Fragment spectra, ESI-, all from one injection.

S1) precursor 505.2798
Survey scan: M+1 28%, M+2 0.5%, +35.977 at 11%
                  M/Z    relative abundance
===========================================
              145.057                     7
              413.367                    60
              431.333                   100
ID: The ion is C28H41O8-. A better scan would help confirm this. Much of the strong signal is not assigned to this ion. Retention time: 76.8 min. Collision energy 35.

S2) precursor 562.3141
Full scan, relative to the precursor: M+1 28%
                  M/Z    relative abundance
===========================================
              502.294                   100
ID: Ion formula probably C27H49NO9P-. A better scan would help confirm this. Confidence 0.86. Retention time: 76.8 min. Collision energy 35.

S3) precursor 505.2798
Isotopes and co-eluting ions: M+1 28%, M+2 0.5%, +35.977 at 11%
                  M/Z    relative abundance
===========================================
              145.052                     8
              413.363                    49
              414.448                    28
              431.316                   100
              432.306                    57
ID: The ion is C28H41O8-. A better scan would help confirm this. Much of the strong signal is not assigned to this ion. Retention time: 76.8 min. Collision energy 35.

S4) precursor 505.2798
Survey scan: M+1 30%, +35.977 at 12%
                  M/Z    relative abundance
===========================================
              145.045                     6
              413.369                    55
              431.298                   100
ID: The ion is C28H41O8-. A better scan would help confirm this. Much of the strong signal is not assigned to this ion. Retention time: 76.9 min. Collision energy 35.

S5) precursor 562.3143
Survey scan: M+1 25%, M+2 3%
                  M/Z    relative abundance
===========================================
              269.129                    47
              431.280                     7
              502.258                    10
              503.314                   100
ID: Candidate ion formulas, none certain: C29H44N3O8- (score 0.11, explains 77%). Retention time: 76.9 min. Collision energy 35.

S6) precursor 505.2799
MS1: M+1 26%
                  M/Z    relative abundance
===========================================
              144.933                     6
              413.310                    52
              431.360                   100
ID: The ion is C28H41O8-. A better scan would help confirm this. Much of the strong signal is not assigned to this ion. Retention time: 76.9 min. Collision energy 35.

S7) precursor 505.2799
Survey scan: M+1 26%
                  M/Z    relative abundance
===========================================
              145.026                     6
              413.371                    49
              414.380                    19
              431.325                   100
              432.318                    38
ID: The ion is C28H41O8-. A better scan would help confirm this. Much of the strong signal is not assigned to this ion. Retention time: 76.9 min. Collision energy 35.

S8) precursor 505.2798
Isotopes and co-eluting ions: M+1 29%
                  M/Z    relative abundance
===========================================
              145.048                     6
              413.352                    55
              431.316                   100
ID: The ion is C28H41O8-. A better scan would help confirm this. Much of the strong signal is not assigned to this ion. Retention time: 76.9 min. Collision energy 35.

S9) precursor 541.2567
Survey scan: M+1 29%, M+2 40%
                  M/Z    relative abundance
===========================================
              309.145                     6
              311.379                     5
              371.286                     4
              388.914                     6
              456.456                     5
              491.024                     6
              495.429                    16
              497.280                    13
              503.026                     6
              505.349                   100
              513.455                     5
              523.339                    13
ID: Ion formula probably C28H42ClO8-. Another ion of the same compound would help confirm this. Much of the strong signal is not assigned to this ion. Retention time: 77.0 min. Collision energy 35.

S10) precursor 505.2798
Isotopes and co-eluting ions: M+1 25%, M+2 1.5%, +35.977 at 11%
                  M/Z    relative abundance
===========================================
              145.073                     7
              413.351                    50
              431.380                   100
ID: The ion is C28H41O8-. A better scan would help confirm this. Much of the strong signal is not assigned to this ion. Retention time: 77.0 min. Collision energy 35.

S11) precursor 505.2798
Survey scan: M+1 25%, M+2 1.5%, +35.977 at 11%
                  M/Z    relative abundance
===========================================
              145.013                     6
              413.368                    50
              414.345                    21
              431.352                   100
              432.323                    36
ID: The ion is C28H41O8-. A better scan would help confirm this. Much of the strong signal is not assigned to this ion. Retention time: 77.0 min. Collision energy 35.

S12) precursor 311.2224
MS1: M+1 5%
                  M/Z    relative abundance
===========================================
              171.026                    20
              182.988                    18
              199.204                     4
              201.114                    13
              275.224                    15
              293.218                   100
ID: Ion C18H31O4-, likely [M-H]- of C18H32O4; structure open. Much of the strong signal is not assigned to this ion. Retention time: 77.0 min. Collision energy 35.

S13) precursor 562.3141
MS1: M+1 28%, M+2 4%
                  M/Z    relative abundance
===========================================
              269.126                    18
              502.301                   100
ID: Candidate ion formulas, none certain: C27H49NO9P- (score 0.77, explains 72%). The first would be C27H50NO9P as [M-H]-. Retention time: 77.0 min. Collision energy 35.

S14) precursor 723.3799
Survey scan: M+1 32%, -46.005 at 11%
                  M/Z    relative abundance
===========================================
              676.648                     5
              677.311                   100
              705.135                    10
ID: Ion formula probably C34H59O16-. A better scan would help confirm this. Much of the strong signal is not assigned to this ion. Retention time: 77.1 min. Collision energy 35.

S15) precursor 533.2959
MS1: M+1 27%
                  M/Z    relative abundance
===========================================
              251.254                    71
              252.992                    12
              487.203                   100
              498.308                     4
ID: The ion is C26H45O11-. A better scan would help confirm this. Much of the strong signal is not assigned to this ion. Retention time: 77.1 min. Collision energy 35.

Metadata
Listed for the study as a whole: Petroselinum crispum, blank sample
Mass spectrometer: LTQ-FT (Thermo Fisher Scientific)
Sample metadata: organism: Petroselinum crispum; treatment: cultivation shelf grown; tissue: shoot; cultivar: Paramount
Title: LC-MS analysis of parsley
